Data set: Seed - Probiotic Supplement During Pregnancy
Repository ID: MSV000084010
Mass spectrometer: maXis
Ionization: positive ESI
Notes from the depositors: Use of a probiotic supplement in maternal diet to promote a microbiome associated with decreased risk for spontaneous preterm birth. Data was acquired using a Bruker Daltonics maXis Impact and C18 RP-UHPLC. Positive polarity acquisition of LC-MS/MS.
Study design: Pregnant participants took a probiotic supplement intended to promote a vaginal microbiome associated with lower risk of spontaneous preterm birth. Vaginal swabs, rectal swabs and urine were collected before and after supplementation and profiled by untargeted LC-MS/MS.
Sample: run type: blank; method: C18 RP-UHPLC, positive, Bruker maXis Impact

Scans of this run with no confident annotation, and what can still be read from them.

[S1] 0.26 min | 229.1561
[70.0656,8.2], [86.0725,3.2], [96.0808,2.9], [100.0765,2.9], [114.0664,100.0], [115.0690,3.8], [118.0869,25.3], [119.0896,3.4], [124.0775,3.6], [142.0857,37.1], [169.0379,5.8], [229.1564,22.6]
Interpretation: C11H21N2O3+; most likely C11H20N2O3 as [M+H]+. No structure assigned. This scan alone may not settle the call. Confidence 0.70.
Peak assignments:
  m/z 70.0656 C4H8N+ (C7H13NO3 lost)
  m/z 118.0869 C5H12NO2+ (C6H9NO lost)
  m/z 142.0857 C7H12NO2+ (C4H9NO lost)
  m/z 229.1564 C11H21N2O3+ precursor

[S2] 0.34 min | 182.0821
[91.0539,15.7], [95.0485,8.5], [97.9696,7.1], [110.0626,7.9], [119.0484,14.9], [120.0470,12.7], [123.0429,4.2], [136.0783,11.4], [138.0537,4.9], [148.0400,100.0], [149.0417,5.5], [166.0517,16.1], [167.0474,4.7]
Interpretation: Likely Tyrosine, NC(Cc1ccc(O)cc1)C(=O)O (C9H11NO3, [M+H]+). Confidence 0.71.
Structure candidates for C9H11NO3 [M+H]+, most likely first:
  Tyrosine, NC(Cc1ccc(O)cc1)C(=O)O 0.71
  none of these 0.29
Peak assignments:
  m/z 91.0539 C7H7+ benzyl/tropylium
  m/z 95.0485 C6H7O+ from *c1ccc(O)cc1
  m/z 119.0484 C8H7O+ (CH5NO2 lost)
  m/z 123.0429 C7H7O2+ (C2H5NO lost)
  m/z 138.0537 C7H8NO2+ (C2H4O lost)
  m/z 148.0400 C8H6NO2+ (CH6O lost)
  m/z 166.0517 C8H8NO3+ (CH4 lost)

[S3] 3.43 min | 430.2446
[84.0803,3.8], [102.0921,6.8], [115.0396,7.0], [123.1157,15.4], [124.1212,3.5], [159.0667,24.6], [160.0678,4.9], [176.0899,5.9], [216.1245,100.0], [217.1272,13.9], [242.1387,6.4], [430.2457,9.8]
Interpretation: Likely COC(=O)CCC(=O)OCCN1C(C)(C)CC(OC(=O)CCC(=O)OC)CC1(C)C (C21H35NO8, [M+H]+). Confidence 0.78.
Structure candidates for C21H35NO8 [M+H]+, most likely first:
  COC(=O)CCC(=O)OCCN1C(C)(C)CC(OC(=O)CCC(=O)OC)CC1(C)C 0.78
  none of these 0.22
Peak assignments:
  m/z 102.0921 C5H12NO+
  m/z 115.0396 C5H7O3+ from *C(=O)CCC(=O)OC
  m/z 123.1157 C9H15+
  m/z 159.0667 C7H11O4+ from *CCOC(=O)CCC(=O)OC
  m/z 216.1245 C10H18NO4+
  m/z 242.1387 C12H20NO4+ (C9H16O4 lost)
  m/z 430.2457 C21H36NO8+ precursor

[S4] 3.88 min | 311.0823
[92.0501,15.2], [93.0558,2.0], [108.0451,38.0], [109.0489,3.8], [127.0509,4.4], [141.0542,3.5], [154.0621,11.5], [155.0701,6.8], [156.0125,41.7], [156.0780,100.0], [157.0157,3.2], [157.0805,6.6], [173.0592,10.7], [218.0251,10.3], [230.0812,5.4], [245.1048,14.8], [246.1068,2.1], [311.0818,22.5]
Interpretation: Likely Sulfadimethoxine, COc1cc(NS(=O)(=O)c2ccc(N)cc2)nc(OC)n1 (C12H14N4O4S, [M+H]+). Confidence 0.79.
Structure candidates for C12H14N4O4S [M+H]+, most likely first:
  Sulfadimethoxine, COc1cc(NS(=O)(=O)c2ccc(N)cc2)nc(OC)n1 0.79
  sulphamoprine, COc1cc(OC)nc(NS(=O)(=O)c2ccc(N)cc2)n1 0.09
  Sulfadoxine, COc1ncnc(NS(=O)(=O)c2ccc(N)cc2)c1OC 0.05
  none of these 0.07
Peak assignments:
  m/z 92.0501 C6H6N+ from *c1ccc(N)cc1
  m/z 108.0451 C6H6NO+
  m/z 127.0509 C5H7N2O2+ (C7H8N2O2S lost)
  m/z 154.0621 C6H8N3O2+ from *Nc1cc(OC)nc(OC)n1
  m/z 155.0701 C8H11O3+ (C4H4N4OS lost)
  m/z 156.0125 C6H6NO2S+ from *S(=O)(=O)c1ccc(N)cc1
  m/z 156.0780 C6H10N3O2+ from *Nc1cc(OC)nc(OC)n1
  m/z 245.1048 C12H13N4O2+ (H2O2S lost)
  m/z 311.0818 C12H15N4O4S+ precursor

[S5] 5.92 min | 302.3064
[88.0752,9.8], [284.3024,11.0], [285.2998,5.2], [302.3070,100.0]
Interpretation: Ion formula probably C18H40NO2+. Confidence 0.54.
Structure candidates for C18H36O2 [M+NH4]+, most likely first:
  stearic acid, CCCCCCCCCCCCCCCCCC(=O)O 0.30
  none of these 0.70
Peak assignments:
  m/z 88.0752 C4H10NO+
  m/z 302.3070 C18H40NO2+ precursor

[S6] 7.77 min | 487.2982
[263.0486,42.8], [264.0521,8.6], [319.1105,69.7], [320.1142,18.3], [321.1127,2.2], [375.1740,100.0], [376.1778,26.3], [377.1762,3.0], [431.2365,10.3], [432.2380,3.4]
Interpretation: Tentatively CC(C)(C)c1cc2c(c(C(C)(C)C)c1)OP(=O)(O)Oc1c(cc(C(C)(C)C)cc1C(C)(C)C)C2 (C29H43O4P, [M+H]+). Class: Organic phosphoric acids and derivatives. Confidence 0.58.
Structure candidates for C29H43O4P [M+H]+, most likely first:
  CC(C)(C)c1cc2c(c(C(C)(C)C)c1)OP(=O)(O)Oc1c(cc(C(C)(C)C)cc1C(C)(C)C)C2 0.58
  none of these 0.42
Peak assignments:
  m/z 319.1105 C17H20O4P+ (C12H24 lost)
  m/z 375.1740 C21H28O4P+ (C8H16 lost)
  m/z 431.2365 C25H36O4P+ (C4H8 lost)

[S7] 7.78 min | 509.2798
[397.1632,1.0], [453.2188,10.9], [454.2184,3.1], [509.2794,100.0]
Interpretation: Tentatively CC(C)(C)c1cc2c(c(C(C)(C)C)c1)OP(=O)(O)Oc1c(cc(C(C)(C)C)cc1C(C)(C)C)C2 (C29H43O4P, [M+Na]+). Another ion of the same compound would help confirm this. Confidence 0.53.
Peak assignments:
  m/z 453.2188 C25H35NaO4P+ (C4H8 lost)
  m/z 509.2794 C29H43NaO4P+ precursor

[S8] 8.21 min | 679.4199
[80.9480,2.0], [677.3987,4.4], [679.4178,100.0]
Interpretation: Ion formula probably C39H60NaO8+. This scan alone may not settle the call.
